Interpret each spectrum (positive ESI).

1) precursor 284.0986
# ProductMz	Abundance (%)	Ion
152.0565	100.0	C5H6N5O+
153.0406	20.3	C5H5N4O2+
153.0603	4.9
70.0656	3.6
135.0299	3.3
Interpretation: Tentatively Guanosine, Nc1nc2c(ncn2C2OC(CO)C(O)C2O)c(=O)[nH]1 (C10H13N5O5, [M+H]+). Likely class: Purine nucleosides. (p = 0.65). Retention 25 s.
Chance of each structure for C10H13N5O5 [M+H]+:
Guanosine, Nc1nc2c(ncn2C2OC(CO)C(O)C2O)c(=O)[nH]1, p=0.65
none of these, p=0.35

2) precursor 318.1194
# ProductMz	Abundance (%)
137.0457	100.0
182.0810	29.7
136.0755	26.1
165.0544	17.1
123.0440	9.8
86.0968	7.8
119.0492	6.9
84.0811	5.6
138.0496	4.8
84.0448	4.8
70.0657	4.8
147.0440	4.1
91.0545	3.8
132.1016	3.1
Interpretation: By mass alone: 86.0968 C5H12N+, 84.0811 C5H10N+. Candidate ion formulas, none certain: C14H24NO3S2+ (90% of fragment height); C13H20NO8+ (83% of fragment height). Retention 24 s.

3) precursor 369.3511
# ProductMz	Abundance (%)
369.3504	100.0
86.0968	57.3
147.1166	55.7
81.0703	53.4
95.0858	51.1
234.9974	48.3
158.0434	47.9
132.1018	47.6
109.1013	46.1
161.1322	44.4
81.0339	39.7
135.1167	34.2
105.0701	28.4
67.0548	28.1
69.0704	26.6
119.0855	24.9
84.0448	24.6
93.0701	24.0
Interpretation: By mass alone: 161.1322 C12H17+, 147.1166 C11H15+, 135.1167 C10H15+, 119.0855 C9H11+, 109.1013 C8H13+, 105.0701 C8H9+, 95.0858 C7H11+, 93.0701 C7H9+, 86.0968 C5H12N+, 84.0448 C4H6NO+, 81.0703 C6H9+, 81.0339 C5H5O+, 69.0704 C5H9+, 67.0548 C5H7+. Possible markers: 86.0968 (leucine or isoleucine immonium), 84.0448 (glutamate or glutamine fragment). Retention 24 s.

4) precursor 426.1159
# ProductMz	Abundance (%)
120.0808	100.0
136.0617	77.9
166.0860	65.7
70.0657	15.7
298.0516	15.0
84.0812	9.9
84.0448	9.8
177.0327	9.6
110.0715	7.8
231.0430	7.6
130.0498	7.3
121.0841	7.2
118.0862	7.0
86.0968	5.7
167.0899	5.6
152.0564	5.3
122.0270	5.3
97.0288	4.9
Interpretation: By mass alone: 130.0498 C5H8NO3+, 120.0808 C8H10N+, 118.0862 C5H12NO2+, 86.0968 C5H12N+, 84.0812 C5H10N+, 84.0448 C4H6NO+, 70.0657 C4H8N+. Possible markers: 120.0808 (phenylalanine immonium), 70.0657 (proline immonium). Retention 32 s.

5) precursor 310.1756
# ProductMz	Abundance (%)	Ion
70.0657	100.0	C4H8N+
213.1230	38.5	C10H17N2O3+ (loss of C5H7NO)
310.1753	31.5	precursor
116.0707	15.8	C5H10NO2+
98.0603	14.0	C5H8NO+
84.0812	13.9	C5H10N+
84.0448	12.0	C4H6NO+
126.0548	8.4	C6H8NO2+
195.1127	8.3	C10H15N2O2+
86.0968	8.1	C5H12N+
136.0756	7.2	C8H10NO+
72.0813	6.0	C4H10N+
172.9520	5.8
120.0808	5.2	C8H10N+
214.1266	4.7
110.0714	4.6	C5H8N3+
71.0690	4.4
137.0457	4.4
Interpretation: [M+H]+ of C15H23N3O4; probably Pro-Pro-Pro, O=C(O)C1CCCN1C(=O)C1CCCN1C(=O)C1CCCN1 or a near isomer. Likely class: Polypeptides. (p = 0.70). Retention 30 s.
Chance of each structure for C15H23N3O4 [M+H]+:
Pro-Pro-Pro, O=C(O)C1CCCN1C(=O)C1CCCN1C(=O)C1CCCN1, p=0.70
none of these, p=0.30

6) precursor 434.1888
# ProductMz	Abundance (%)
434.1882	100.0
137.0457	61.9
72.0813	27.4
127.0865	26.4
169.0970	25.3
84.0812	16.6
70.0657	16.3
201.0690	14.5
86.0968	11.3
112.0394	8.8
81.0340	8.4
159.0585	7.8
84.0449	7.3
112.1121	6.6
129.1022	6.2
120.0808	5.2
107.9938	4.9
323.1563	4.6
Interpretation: By mass alone: 120.0808 C8H10N+, 112.1121 C7H14N+, 112.0394 C5H6NO2+, 86.0968 C5H12N+, 84.0812 C5H10N+, 84.0449 C4H6NO+, 81.0340 C5H5O+, 72.0813 C4H10N+, 70.0657 C4H8N+. Possible markers: 86.0968 (leucine or isoleucine immonium), 84.0812 (lysine or pipecolate immonium), 70.0657 (proline immonium). Candidate ion formulas, none certain: C19H29N3NaO7+ (93% of fragment height). Retention 32 s.

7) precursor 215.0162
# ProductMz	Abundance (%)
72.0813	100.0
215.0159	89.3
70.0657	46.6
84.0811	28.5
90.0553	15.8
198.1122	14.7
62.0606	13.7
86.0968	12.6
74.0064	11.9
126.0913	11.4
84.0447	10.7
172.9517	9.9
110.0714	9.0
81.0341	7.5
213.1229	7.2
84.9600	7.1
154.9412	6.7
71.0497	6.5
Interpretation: Unknown. Retention 23 s.

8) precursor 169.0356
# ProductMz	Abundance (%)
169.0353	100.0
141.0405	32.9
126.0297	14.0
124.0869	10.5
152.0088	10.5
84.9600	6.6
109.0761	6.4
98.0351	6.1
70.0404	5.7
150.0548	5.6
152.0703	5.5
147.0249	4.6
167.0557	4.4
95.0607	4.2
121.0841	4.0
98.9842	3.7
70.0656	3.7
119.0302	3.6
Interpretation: Tentatively Uric acid, O=c1[nH]c(=O)c2[nH]c(O)nc2[nH]1 (C5H4N4O3, [M+H]+). Retention 23 s.

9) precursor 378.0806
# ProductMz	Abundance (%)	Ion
152.0565	100.0
166.0722	20.9
76.0220	11.7
233.0586	10.9
84.0448	9.3	C4H6NO+
153.0411	6.6	C5H5N4O2+
86.0968	5.5	C5H12N+
70.0657	5.5	C4H8N+
112.9999	5.2	CH6O4P+
148.0425	5.0
84.0812	4.9	C5H10N+
153.0609	4.3
231.0790	3.6
162.0218	3.3
130.0322	3.2
72.0813	3.1
97.0288	3.0
Interpretation: Ion formula probably C11H17N5O8P+. (p = 0.69). Retention 30 s.
Chance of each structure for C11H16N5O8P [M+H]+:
COP(=O)(O)OCC1OC(n2cnc3c(=O)[nH]c(N)nc32)C(O)C1O, p=0.08
COP(=O)(O)OC1C(CO)OC(n2cnc3c(=O)[nH]c(N)nc32)C1O, p=0.04
none of these, p=0.88

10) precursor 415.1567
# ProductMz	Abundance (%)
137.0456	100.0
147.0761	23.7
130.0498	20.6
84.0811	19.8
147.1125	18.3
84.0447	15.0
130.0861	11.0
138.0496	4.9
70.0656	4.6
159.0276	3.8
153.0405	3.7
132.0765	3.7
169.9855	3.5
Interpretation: By mass alone: 147.1125 C6H15N2O2+, 147.0761 C5H11N2O3+, 130.0498 C5H8NO3+, 84.0811 C5H10N+, 84.0447 C4H6NO+. Possible markers: 84.0811 (lysine or pipecolate immonium), 84.0447 (glutamate or glutamine fragment). Candidate ion formulas, none certain: C15H23N6O8+ (94% of fragment height). Retention 24 s.

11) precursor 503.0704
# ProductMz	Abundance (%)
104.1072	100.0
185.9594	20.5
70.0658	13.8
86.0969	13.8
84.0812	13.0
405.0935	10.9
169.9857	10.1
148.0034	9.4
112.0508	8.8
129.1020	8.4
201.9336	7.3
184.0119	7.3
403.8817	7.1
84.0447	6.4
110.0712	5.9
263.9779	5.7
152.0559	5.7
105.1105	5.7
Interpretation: Mass differences fit H3PO4 to 405.0935. By mass alone: 110.0712 C5H8N3+, 104.1072 C5H14NO+, 86.0969 C5H12N+, 84.0812 C5H10N+, 84.0447 C4H6NO+, 70.0658 C4H8N+. Possible markers: 104.1072 (choline). Retention 22 s.

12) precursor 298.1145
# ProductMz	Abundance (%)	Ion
166.0722	100.0	C6H8N5O+
136.0617	40.5	C5H6N5+
84.0812	25.0	C5H10N+
70.0657	23.6	C4H8N+
152.0565	22.2	C5H6N5O+
69.0704	12.7	C5H9+
81.0703	9.8	C6H9+
95.0859	9.7	C7H11+
57.0706	9.5	C4H9+
167.0565	8.5	C6H7N4O2+
280.1173	7.8
83.0860	7.7	C6H11+
120.0808	7.6	C8H10N+
67.0549	7.1	C5H7+
55.0549	7.0	C4H7+
129.1020	6.5	C6H13N2O+
86.0968	6.1	C5H12N+
93.0702	5.8	C7H9+
Interpretation: Ion formula probably C11H16N5O5+. (p = 0.80). Retention 32 s.

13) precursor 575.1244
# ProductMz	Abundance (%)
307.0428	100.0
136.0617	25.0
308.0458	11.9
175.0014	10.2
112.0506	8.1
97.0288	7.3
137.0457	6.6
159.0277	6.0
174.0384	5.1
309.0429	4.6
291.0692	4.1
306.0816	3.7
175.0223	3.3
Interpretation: By mass alone: 112.0506 C4H6N3O+, 97.0288 C5H5O2+. Candidate ion formulas, none certain: C16H29N6O13P2+ (97% of fragment height). Retention 25 s.

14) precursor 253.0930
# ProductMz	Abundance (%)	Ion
137.0457	100.0	C5H5N4O+
120.0808	17.0	C8H10N+
84.0812	12.3	C5H10N+
70.0656	10.2	C4H8N+
136.0616	8.6	C4H10NO4+
172.9521	6.9
136.0755	5.8	C8H10NO+
138.0497	5.2
72.0813	5.0	C4H10N+
120.9662	4.8
69.0704	4.6	C5H9+
86.0968	4.6
81.0339	4.1	C5H5O+
95.0858	4.1	C7H11+
129.1021	4.0
81.0703	4.0
67.0548	3.7
154.9417	3.7
Interpretation: [M+H]+ of C10H12N4O4; a weak lead is Deoxyinosine, O=c1[nH]cnc2c1ncn2C1CC(O)C(CO)O1 or something close to it. (p = 0.64). Retention 28 s.
Chance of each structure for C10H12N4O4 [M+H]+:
Deoxyinosine, O=c1[nH]cnc2c1ncn2C1CC(O)C(CO)O1, p=0.13
none of these, p=0.87

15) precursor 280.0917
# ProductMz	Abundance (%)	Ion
221.0181	100.0	C5H11NaO6P+ (loss of C3H9N)
104.1072	89.6	C5H14NO+ choline
280.0913	85.0	precursor
86.0968	38.3	C5H12N+
84.0812	25.0	C5H10N+
70.0657	21.8	C4H8N+
81.0703	17.7	C6H9+
149.0232	14.0
67.0548	13.9	C5H7+
95.0857	13.1	C7H11+
120.0807	12.5	C8H10N+
72.0813	10.2	C4H10N+
84.0448	9.6	C4H6NO+
69.0704	9.0	C5H9+
129.1022	7.7
109.1013	7.6	C8H13+
199.9898	7.5
56.0502	7.3	C3H6N+
Interpretation: [M+Na]+ of C8H20NO6P, probably Glycero-3-phosphocholine, C[N+](C)(C)CCOP(=O)([O-])OCC(O)CO. Likely class: Glycerophospholipids. (p = 0.79). Retention 26 s.
Chance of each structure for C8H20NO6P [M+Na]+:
Glycero-3-phosphocholine, C[N+](C)(C)CCOP(=O)([O-])OCC(O)CO, p=0.79
beta-glycerylphosphocholine, C[N+](C)(C)CCOP(=O)([O-])OC(CO)CO, p=0.04
none of these, p=0.17

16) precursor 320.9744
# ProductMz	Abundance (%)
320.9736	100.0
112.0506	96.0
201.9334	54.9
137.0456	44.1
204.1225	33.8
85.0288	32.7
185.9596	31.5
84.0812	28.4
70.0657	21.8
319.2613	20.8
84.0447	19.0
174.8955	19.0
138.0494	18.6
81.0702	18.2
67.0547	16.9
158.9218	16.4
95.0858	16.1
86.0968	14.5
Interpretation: Mass differences fit C6H10O5 to 158.9218. By mass alone: 95.0858 C7H11+, 86.0968 C5H12N+, 85.0288 C4H5O2+, 84.0812 C5H10N+, 84.0447 C4H6NO+, 81.0702 C6H9+, 70.0657 C4H8N+, 67.0547 C5H7+. Possible markers: 86.0968 (leucine or isoleucine immonium), 84.0812 (lysine or pipecolate immonium), 84.0447 (glutamate or glutamine fragment). Retention 23 s.

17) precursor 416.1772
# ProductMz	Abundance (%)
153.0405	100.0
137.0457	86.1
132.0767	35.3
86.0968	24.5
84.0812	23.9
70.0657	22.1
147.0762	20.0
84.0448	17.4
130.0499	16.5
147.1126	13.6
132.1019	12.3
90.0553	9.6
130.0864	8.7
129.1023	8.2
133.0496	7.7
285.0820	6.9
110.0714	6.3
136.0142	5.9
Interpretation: By mass alone: 147.1126 C6H15N2O2+, 147.0762 C5H11N2O3+, 130.0499 C5H8NO3+, 90.0553 C3H8NO2+, 86.0968 C5H12N+, 84.0812 C5H10N+, 84.0448 C4H6NO+, 70.0657 C4H8N+. Possible markers: 86.0968 (leucine or isoleucine immonium), 84.0812 (lysine or pipecolate immonium), 84.0448 (glutamate or glutamine fragment). Candidate ion formulas, none certain: C16H26N5O8+ (100% of fragment height). Retention 30 s.

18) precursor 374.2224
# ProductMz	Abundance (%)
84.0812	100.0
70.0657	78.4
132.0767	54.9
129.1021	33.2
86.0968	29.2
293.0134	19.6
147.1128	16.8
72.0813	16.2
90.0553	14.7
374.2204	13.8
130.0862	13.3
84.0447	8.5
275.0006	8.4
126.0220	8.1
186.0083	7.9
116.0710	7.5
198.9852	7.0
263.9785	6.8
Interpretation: By mass alone: 147.1128 C6H15N2O2+, 116.0710 C5H10NO2+, 90.0553 C3H8NO2+, 86.0968 C5H12N+, 84.0812 C5H10N+, 84.0447 C4H6NO+, 72.0813 C4H10N+, 70.0657 C4H8N+. Possible markers: 86.0968 (leucine or isoleucine immonium), 84.0812 (lysine or pipecolate immonium), 70.0657 (proline immonium). Retention 22 s.

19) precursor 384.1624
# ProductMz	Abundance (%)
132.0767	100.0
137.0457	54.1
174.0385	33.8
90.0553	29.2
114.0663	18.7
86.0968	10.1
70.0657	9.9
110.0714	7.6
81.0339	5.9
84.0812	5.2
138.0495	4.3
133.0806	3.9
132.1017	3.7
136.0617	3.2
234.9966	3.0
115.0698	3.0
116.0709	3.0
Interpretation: By mass alone: 90.0553 C3H8NO2+, 86.0968 C5H12N+, 84.0812 C5H10N+, 81.0339 C5H5O+, 70.0657 C4H8N+. Retention 28 s.

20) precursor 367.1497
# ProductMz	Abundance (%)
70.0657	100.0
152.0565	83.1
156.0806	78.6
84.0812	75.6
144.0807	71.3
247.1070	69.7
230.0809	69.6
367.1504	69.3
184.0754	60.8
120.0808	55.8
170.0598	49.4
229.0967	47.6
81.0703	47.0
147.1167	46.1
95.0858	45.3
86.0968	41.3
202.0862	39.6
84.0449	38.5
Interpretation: By mass alone: 156.0806 C11H10N+, 147.1167 C11H15+, 144.0807 C10H10N+, 120.0808 C8H10N+, 95.0858 C7H11+, 86.0968 C5H12N+, 84.0812 C5H10N+, 84.0449 C4H6NO+, 81.0703 C6H9+, 70.0657 C4H8N+. Possible markers: 120.0808 (phenylalanine immonium), 84.0812 (lysine or pipecolate immonium), 84.0449 (glutamate or glutamine fragment). Candidate ion formulas, none certain: C17H23N2O7+ (92% of fragment height). Retention 33 s.

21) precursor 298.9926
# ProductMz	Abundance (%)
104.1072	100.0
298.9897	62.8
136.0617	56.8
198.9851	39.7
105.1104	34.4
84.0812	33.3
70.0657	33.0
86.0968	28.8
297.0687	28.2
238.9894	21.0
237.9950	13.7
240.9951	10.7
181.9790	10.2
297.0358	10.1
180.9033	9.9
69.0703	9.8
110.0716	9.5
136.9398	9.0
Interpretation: By mass alone: 86.0968 C5H12N+, 84.0812 C5H10N+, 70.0657 C4H8N+, 69.0703 C5H9+. Possible markers: 86.0968 (leucine or isoleucine immonium), 84.0812 (lysine or pipecolate immonium), 70.0657 (proline immonium). Retention 21 s.

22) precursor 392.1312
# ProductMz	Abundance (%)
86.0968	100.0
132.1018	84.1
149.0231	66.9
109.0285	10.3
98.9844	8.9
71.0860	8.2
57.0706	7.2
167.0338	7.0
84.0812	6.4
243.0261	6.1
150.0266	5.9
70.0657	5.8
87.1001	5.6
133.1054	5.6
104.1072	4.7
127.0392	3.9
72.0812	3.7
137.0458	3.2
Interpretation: By mass alone: 86.0968 C5H12N+, 84.0812 C5H10N+, 71.0860 C5H11+, 70.0657 C4H8N+, 57.0706 C4H9+. Possible markers: 86.0968 (leucine or isoleucine immonium). Candidate ion formulas, none certain: C17H23NNaO8+ (89% of fragment height). Retention 26 s.

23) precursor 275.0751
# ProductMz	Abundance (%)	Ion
159.0275	100.0	C5H4N4NaO+
84.0812	38.1	C5H10N+
85.0288	34.8	C4H5O2+
86.0968	34.5
70.0657	33.4	C4H8N+
172.9521	29.2
112.9999	24.5
72.0813	23.0	C4H10N+
252.9182	21.8
154.9415	19.7
84.0448	16.3	C4H6NO+
258.1317	10.6
230.1381	10.6
136.9309	10.2
129.1022	9.9
144.1017	9.9
270.9283	9.4
132.1019	8.5
Interpretation: Ion C10H12N4NaO4+, likely [M+Na]+ of C10H12N4O4; structure open. (p = 0.73). Retention 30 s.
Chance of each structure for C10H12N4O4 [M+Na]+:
Deoxyinosine, O=c1[nH]cnc2c1ncn2C1CC(O)C(CO)O1, p=0.22
none of these, p=0.78

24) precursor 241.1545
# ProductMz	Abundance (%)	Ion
241.1536	100.0	precursor
58.0658	13.4	C3H8N+
109.0762	10.8	C6H9N2+
84.0812	9.5	C5H10N+
126.0662	6.1
98.9845	5.1
70.0657	5.0	C4H8N+
170.0923	4.7
196.0964	4.6	C10H14NO3+ (loss of C2H7N)
126.1025	3.6
128.1070	3.6	C7H14NO+
72.0813	2.6	C4H10N+
96.0685	2.5
109.0286	2.4	C6H5O2+
153.0655	2.0	C7H9N2O2+ (loss of C5H12O)
86.0968	1.6	C5H12N+
81.0340	1.5	C5H5O+
165.0644	1.4
Interpretation: Ion formula probably C12H21N2O3+. A better scan would help confirm this. (p = 0.83). Retention 25 s.

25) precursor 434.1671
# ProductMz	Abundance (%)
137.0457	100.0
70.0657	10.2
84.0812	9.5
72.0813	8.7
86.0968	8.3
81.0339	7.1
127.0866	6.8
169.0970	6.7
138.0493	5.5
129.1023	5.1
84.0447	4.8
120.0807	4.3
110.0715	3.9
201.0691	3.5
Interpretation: By mass alone: 86.0968 C5H12N+, 84.0812 C5H10N+, 81.0339 C5H5O+, 72.0813 C4H10N+, 70.0657 C4H8N+. Retention 29 s.

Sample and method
Sample origin: Mus musculus
Mass spectrometer: Q Exactive Plus
Preparation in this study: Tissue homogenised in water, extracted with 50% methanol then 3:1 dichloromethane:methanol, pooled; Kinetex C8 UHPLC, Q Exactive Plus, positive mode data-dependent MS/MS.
This injection: material: oesophagus; health: acute Chagas disease; strain: C3H/HeJ; method: C8 column, positive mode, Q Exactive Plus; treatment: infected, carnitine; time: 17 days after infection
Project: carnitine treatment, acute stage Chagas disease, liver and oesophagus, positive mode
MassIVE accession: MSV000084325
